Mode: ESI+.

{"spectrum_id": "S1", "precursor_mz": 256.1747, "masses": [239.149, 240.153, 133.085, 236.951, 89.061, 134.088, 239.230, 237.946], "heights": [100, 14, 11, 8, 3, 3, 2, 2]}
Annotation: Tentatively pentaethylene glycol, OCCOCCOCCOCCOCCO (C10H22O6, [M+NH4]+). This ion alone may not settle the call. Confidence 0.52. Elutes at 103 s.
Annotated peaks: 239.149 C10H23O6+ loss of NH3; 133.085 C6H13O3+

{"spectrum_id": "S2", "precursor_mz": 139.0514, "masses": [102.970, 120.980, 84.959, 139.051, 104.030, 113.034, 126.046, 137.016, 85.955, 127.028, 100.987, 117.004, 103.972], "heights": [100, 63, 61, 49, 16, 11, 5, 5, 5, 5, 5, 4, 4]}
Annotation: Likely inorganic or metal-containing ion. Confidence 0.80. Elutes at 106 s.

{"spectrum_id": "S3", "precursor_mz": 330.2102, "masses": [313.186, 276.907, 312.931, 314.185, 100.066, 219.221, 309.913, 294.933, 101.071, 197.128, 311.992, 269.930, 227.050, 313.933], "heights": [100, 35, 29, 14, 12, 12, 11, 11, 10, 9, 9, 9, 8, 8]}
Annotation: Best ion formula, uncertain: C20H28NO3+. A better scan would help confirm this. Elutes at 112 s.

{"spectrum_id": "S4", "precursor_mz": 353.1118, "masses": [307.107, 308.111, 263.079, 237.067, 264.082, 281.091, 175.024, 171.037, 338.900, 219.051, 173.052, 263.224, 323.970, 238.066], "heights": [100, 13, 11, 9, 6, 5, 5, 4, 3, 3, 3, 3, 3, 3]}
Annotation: Best ion formula, uncertain: C19H17N2O5+. A better scan would help confirm this. Confidence 0.72. Elutes at 85 s.
Annotated peaks: 307.107 C18H15N2O3+ loss of CH2O2; 281.091 C16H13N2O3+ loss of C3H4O2; 237.067 C14H9N2O2+

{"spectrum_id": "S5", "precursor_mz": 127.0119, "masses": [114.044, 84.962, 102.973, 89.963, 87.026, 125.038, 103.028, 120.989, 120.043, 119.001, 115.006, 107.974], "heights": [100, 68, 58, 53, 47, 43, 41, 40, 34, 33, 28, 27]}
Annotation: Likely inorganic or metal-containing ion. A better scan would help confirm this. Confidence 0.66. Elutes at 80 s.

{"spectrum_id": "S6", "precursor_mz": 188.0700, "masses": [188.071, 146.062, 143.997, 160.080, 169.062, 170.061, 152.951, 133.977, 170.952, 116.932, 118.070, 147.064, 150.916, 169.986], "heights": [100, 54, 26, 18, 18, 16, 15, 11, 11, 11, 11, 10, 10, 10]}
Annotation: The ion is C11H10NO2+. Elutes at 80 s.

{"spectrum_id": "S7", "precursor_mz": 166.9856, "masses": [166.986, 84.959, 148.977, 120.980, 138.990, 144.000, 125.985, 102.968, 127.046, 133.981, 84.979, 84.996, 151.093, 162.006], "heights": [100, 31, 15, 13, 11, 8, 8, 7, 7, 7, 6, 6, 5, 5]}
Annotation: Likely inorganic or metal-containing ion. A better scan would help confirm this. Confidence 0.77. Elutes at 74 s.

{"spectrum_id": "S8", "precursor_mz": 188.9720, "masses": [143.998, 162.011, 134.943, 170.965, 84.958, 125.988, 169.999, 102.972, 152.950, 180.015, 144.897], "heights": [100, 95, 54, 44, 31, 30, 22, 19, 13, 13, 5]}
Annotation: Likely inorganic or metal-containing ion. Confidence 0.80. Elutes at 92 s.

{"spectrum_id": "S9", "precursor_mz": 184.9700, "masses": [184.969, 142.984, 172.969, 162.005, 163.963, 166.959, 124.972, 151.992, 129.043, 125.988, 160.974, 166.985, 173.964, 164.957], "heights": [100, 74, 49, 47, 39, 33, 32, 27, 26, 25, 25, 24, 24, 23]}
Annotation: Likely inorganic or metal-containing ion. A better scan would help confirm this. Confidence 0.75. Elutes at 83 s.

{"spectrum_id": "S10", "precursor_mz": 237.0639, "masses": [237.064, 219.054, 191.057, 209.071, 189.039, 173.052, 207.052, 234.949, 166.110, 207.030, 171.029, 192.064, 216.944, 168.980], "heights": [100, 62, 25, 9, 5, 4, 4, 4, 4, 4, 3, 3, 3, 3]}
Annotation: Likely metal adduct ion. Confidence 0.87. Elutes at 73 s.

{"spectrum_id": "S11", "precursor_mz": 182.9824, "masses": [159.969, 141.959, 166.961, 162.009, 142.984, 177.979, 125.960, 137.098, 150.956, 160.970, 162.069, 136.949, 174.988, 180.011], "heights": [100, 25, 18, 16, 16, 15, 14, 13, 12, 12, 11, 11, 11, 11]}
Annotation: Likely inorganic or metal-containing ion. A better scan would help confirm this. Confidence 0.68. Elutes at 73 s.

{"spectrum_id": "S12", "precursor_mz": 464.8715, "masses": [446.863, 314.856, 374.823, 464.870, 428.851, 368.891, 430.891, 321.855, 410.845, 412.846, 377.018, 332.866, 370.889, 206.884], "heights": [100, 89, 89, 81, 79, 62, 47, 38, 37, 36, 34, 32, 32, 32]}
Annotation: Mass differences fit H2O to 446.863, 2 H2O to 428.851. Elutes at 102 s.

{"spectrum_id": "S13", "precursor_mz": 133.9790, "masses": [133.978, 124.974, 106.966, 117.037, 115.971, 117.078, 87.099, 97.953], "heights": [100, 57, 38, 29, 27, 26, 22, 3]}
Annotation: Likely inorganic or metal-containing ion. A better scan would help confirm this. Confidence 0.65. Elutes at 105 s.

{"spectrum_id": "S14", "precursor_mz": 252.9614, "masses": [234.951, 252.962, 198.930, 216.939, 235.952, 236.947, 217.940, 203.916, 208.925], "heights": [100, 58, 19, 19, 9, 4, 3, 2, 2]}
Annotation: Likely inorganic or metal-containing ion. Confidence 0.80. Elutes at 87 s.

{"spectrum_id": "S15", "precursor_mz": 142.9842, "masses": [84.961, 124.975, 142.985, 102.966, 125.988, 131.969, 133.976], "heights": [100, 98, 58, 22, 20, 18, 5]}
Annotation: Likely inorganic or metal-containing ion. Confidence 0.80. Elutes at 75 s.

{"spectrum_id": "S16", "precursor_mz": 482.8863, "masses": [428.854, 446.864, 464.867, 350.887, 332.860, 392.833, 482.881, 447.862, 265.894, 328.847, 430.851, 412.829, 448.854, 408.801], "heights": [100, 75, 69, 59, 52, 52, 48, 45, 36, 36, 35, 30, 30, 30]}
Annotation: Mass differences fit 2 H2O to 446.864, 3 H2O to 428.854. Elutes at 110 s.

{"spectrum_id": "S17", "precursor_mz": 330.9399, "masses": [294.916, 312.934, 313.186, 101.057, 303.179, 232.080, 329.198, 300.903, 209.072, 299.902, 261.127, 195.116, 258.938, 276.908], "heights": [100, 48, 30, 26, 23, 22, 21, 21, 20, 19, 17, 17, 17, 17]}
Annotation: Mass differences fit 2 H2O to 294.916, 3 H2O to 276.908. Elutes at 111 s.

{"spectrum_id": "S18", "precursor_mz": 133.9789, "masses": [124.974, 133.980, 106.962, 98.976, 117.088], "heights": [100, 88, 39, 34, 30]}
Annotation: Likely inorganic or metal-containing ion. Confidence 0.80. Elutes at 70 s.

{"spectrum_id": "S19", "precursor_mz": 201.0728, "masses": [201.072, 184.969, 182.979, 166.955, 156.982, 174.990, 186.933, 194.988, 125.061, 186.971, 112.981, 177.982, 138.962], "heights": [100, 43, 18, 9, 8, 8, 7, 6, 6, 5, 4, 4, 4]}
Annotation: Likely inorganic or metal-containing ion. A better scan would help confirm this. Confidence 0.77. Elutes at 77 s.

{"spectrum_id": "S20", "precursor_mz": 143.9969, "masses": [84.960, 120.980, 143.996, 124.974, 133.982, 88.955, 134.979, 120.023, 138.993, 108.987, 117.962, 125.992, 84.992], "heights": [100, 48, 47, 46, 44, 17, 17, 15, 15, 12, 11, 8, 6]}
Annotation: Likely inorganic or metal-containing ion. A better scan would help confirm this. Confidence 0.76. Elutes at 80 s.

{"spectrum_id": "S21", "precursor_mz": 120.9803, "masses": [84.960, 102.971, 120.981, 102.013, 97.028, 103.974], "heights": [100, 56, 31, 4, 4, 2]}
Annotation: Mass differences fit H2O to 102.971, 2 H2O to 84.960. Elutes at 69 s.

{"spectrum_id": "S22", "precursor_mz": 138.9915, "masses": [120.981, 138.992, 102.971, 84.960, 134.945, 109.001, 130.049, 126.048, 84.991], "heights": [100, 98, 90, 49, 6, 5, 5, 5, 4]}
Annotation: Likely calcium adduct ion: CaCH7O5+. Confidence 0.79. Elutes at 98 s.

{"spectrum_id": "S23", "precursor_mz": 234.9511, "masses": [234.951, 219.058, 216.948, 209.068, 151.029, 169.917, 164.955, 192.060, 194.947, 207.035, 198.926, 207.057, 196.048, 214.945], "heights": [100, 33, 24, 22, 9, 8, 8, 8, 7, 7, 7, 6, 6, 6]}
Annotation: Likely inorganic or metal-containing ion. A better scan would help confirm this. Confidence 0.76. Elutes at 80 s.

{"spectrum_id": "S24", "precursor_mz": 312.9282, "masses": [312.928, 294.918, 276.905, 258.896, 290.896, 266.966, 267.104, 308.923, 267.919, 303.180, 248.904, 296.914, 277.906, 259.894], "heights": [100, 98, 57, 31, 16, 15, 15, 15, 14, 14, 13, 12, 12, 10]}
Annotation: Likely inorganic or metal-containing ion. A better scan would help confirm this. Confidence 0.69. Elutes at 96 s.

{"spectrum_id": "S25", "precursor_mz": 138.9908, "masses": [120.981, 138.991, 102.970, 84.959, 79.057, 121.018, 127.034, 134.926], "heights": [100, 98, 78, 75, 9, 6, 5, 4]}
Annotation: Likely calcium adduct ion: CaCH7O5+. Confidence 0.79. Elutes at 74 s.

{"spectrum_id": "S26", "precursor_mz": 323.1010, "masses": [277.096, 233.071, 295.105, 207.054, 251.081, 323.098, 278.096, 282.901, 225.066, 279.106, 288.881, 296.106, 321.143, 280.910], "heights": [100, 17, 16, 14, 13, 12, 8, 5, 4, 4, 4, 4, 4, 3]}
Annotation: Best ion formula, uncertain: C18H15N2O4+. A better scan would help confirm this. Confidence 0.72. Elutes at 89 s.
Annotated peaks: 295.105 C17H15N2O3+ loss of CO; 277.096 C17H13N2O2+ loss of CH2O2; 251.081 C15H11N2O2+ loss of C3H4O2; 233.071 C15H9N2O+ loss of C3H6O3; 225.066 C13H9N2O2+ loss of C5H6O2; 207.054 C13H7N2O+

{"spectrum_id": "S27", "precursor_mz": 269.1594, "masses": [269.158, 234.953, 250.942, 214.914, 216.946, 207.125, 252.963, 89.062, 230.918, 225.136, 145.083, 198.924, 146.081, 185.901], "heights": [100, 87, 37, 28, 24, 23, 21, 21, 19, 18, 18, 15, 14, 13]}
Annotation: Best ion formula, uncertain: C11H25O7+. A better scan would help confirm this. Much of the strong signal is not assigned to this ion. Elutes at 93 s.

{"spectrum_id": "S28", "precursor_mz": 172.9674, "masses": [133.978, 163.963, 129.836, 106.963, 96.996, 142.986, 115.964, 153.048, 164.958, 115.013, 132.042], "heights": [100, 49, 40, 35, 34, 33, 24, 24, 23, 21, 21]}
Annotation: Likely inorganic or metal-containing ion. A better scan would help confirm this. Confidence 0.78. Elutes at 81 s.

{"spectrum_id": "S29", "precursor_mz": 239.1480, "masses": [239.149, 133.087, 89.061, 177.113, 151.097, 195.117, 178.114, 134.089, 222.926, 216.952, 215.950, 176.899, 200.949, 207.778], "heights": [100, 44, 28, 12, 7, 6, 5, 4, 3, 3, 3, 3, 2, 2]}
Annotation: Likely formula C10H22O6 ([M+H]+, ion C10H23O6+). Confidence 0.80. Elutes at 100 s.
Ranked candidates for C10H22O6 [M+H]+: 0.42 pentaethylene glycol, OCCOCCOCCOCCOCCO; 0.58 none of these
Annotated peaks: 239.149 precursor; 177.113 C8H17O4+ loss of C2H6O2; 151.097 C6H15O4+ loss of C4H8O2; 133.087 C6H13O3+; 89.061 C4H9O2+

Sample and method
Sample origin: Homo sapiens
MS platform: maXis
Preparation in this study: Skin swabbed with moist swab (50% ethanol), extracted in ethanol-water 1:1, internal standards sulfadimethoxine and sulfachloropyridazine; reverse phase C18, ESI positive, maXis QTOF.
Method: C18 reverse phase, ESI positive, maXis
Extract: ethanol-water 1:1
Clinical group: healthy
Material: facial skin swab
Data set: Shiseido skin samples
